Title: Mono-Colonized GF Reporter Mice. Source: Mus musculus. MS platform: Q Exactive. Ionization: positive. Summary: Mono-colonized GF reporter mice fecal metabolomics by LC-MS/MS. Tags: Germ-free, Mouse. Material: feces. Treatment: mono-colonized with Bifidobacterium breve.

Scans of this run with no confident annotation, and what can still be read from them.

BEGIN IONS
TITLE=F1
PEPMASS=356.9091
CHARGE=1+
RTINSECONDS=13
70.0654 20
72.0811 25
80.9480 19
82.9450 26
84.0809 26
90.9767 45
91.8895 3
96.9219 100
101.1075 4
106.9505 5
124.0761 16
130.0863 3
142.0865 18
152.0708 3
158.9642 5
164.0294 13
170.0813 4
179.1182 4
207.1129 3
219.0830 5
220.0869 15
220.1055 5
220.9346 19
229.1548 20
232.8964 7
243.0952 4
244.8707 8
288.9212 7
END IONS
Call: Fragments with one fitting formula: 124.0761 C7H10NO+, 84.0809 C5H10N+, 72.0811 C4H10N+, 70.0654 C4H8N+. Possible markers: 84.0809 (lysine or pipecolate immonium), 70.0654 (proline immonium). No confident formula. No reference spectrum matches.

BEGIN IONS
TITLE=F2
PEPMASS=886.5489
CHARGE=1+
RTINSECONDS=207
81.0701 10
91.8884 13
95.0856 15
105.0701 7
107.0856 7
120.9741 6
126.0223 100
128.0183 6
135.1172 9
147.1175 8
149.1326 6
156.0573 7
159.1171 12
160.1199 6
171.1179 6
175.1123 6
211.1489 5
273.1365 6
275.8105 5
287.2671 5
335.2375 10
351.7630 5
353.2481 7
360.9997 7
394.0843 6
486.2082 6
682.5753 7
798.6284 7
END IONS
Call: Fragments with one fitting formula: 171.1179 C13H15+, 159.1171 C12H15+, 149.1326 C11H17+, 147.1175 C11H15+, 135.1172 C10H15+, 107.0856 C8H11+, 105.0701 C8H9+, 95.0856 C7H11+, 81.0701 C6H9+. No confident formula. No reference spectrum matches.

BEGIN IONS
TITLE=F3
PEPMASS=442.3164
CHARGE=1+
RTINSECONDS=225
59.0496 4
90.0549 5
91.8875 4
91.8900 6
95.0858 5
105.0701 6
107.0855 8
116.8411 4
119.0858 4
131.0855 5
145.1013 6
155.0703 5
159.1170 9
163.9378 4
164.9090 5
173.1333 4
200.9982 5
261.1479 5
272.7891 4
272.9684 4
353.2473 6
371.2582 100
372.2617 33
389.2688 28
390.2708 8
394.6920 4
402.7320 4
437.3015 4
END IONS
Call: C24H44NO6+; most likely C24H40O6 as [M+NH4]+. No structure assigned. Class: Steroids and steroid derivatives.
Fragment ions: 389.2688 C24H37O4+ loss of 2 H2O + NH3 | 371.2582 C24H35O3+ loss of H9NO3 | 353.2473 C24H33O2+ loss of H11NO4 | 159.1170 C12H15+ | 155.0703 C8H11O3+ | 145.1013 C11H13+ | 131.0855 C10H11+ | 107.0855 C8H11+ | 105.0701 C8H9+ | 95.0858 C7H11+ | 59.0496 C3H7O+
Chance of each structure for C24H40O6 [M+NH4]+: CC(CC(O)C(=O)O)C1(O)CCC2C3C(O)CC4CC(O)CCC4(C)C3CCC21C: 0.08 | CC(CCC(=O)O)C1CCC2C3C(O)CC4C(O)CC(O)CC4(C)C3CC(O)C12C: 0.07 | CC(CCC(=O)O)C1CCC2C3C(O)CC4CC(O)CCC4(CO)C3CC(O)C12C: 0.05 | CC(CC(O)C(=O)O)C1CC(O)C2C3C(O)CC4CC(O)CCC4(C)C3CCC12C: 0.05 | CC(CCC(=O)O)C1CCC2C3C(O)CC4(O)CC(O)CCC4(C)C3CC(O)C12C: 0.04 | none of these: 0.71

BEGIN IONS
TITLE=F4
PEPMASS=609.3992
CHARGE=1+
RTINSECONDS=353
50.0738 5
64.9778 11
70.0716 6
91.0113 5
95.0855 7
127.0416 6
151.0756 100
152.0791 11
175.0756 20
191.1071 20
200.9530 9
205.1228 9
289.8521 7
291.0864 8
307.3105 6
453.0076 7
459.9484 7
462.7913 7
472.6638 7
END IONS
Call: Ion formula probably C34H57O9+. Another ion of the same compound would help confirm this.
Fragment ions: 291.0864 C15H15O6+ | 205.1228 C13H17O2+ | 191.1071 C12H15O2+ | 175.0756 C11H11O2+ | 151.0756 C9H11O2+ | 95.0855 C7H11+
